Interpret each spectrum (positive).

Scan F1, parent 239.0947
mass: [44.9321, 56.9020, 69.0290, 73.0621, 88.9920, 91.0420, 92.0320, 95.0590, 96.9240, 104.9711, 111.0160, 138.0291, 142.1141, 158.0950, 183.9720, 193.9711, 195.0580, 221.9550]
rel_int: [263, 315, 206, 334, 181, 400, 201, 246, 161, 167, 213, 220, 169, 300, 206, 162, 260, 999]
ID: Formula: undetermined. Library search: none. Retention time: 32.0 min.

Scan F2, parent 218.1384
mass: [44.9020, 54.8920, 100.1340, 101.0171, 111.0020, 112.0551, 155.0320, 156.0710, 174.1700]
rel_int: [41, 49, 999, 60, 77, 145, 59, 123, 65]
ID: Tentative composition C10H20NO4+. Much of the strong signal is not assigned to this ion. Retention time: 32.1 min.

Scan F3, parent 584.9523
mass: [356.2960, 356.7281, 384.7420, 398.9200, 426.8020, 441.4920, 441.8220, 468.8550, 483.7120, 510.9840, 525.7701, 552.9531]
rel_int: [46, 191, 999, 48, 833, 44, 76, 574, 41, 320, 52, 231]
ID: Reads as inorganic or metal-containing ion. Estimated probability 0.65. Retention time: 32.1 min.

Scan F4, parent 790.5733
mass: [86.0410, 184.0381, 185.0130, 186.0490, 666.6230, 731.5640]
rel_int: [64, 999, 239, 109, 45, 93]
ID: Tentative composition C44H82NNaO7P+. This ion alone may not settle the call. Estimated probability 0.73. Retention time: 32.1 min.
Peak formulas, by exact mass: m/z 184.0381 C11H6NO2+

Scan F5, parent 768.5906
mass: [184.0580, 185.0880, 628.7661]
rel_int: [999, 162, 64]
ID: Tentative composition C44H83NO7P+. Retention time: 32.2 min.

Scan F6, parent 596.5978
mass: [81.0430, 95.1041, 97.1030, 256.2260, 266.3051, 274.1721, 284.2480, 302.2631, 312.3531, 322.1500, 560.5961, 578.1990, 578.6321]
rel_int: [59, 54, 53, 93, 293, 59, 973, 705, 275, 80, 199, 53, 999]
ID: Tentative composition C38H78NO3+. Retention time: 32.2 min.

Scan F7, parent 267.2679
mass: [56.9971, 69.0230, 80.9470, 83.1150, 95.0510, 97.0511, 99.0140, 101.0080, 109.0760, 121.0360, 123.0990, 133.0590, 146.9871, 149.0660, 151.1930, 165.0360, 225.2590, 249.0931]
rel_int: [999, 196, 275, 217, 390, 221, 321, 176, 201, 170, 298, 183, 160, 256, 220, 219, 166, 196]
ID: Formula: undetermined. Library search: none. Retention time: 32.2 min.

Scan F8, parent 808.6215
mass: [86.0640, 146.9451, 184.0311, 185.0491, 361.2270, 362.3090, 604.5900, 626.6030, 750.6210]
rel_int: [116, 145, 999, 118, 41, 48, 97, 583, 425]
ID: Tentative composition C47H87NO7P+. A better scan would help confirm this. Retention time: 32.3 min.

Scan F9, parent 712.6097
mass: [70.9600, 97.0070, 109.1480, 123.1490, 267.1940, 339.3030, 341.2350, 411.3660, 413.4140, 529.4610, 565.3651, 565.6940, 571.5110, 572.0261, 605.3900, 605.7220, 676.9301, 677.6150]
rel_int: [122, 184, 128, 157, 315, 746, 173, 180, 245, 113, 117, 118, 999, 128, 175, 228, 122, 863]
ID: Formula: undetermined. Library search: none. Retention time: 32.3 min.

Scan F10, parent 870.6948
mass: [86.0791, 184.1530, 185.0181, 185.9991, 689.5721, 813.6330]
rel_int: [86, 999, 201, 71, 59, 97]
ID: Tentative composition C50H97NO8P+. Much of the strong signal is not assigned to this ion. Retention time: 32.4 min.

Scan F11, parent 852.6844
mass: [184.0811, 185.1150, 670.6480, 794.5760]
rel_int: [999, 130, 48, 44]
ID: Tentative composition C50H95NO7P+. Retention time: 32.4 min.

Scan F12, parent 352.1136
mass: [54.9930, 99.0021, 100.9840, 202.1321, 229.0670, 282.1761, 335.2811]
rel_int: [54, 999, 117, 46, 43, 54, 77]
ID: Ranked ion formulas (unconfirmed): C16H19FN3O3S+ (32% of fragment height). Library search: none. Retention time: 32.4 min.

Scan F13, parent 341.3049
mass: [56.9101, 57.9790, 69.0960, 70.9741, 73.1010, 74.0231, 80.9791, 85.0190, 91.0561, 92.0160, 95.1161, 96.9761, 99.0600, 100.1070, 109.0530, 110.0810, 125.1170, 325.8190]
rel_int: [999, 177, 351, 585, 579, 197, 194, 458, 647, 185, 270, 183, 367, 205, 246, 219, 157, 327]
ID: Formula: undetermined. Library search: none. Retention time: 32.4 min.

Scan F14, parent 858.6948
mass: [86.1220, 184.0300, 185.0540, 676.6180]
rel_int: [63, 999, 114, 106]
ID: Tentatively the lipid PE 44:1 (C49H96NO8P, [M+H]+). Estimated probability 0.57. Retention time: 32.5 min.

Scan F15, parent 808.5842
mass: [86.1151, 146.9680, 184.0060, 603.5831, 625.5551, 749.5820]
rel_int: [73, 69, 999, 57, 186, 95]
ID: Tentative composition C46H83NO8P+. Estimated probability 0.52. Retention time: 32.5 min.
Peak formulas, by exact mass: m/z 749.5820 C45H82O6P+ loss of CHNO2 | m/z 625.5551 C42H73O3+

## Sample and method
Organism or sample type: Homo sapiens
MS platform: Orbitrap Eclipse
Method: MS/MS in quadrupole linear ion trap
Material: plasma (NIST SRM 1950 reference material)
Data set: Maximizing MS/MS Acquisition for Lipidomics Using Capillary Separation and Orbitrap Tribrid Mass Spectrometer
